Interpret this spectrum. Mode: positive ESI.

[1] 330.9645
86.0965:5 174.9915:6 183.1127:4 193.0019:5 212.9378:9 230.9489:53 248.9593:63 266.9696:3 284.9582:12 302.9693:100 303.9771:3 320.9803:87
Likely inorganic or metal-containing ion. Elutes at 0.3 min.

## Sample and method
Source: Homo sapiens
Acquired on: Q Exactive
Study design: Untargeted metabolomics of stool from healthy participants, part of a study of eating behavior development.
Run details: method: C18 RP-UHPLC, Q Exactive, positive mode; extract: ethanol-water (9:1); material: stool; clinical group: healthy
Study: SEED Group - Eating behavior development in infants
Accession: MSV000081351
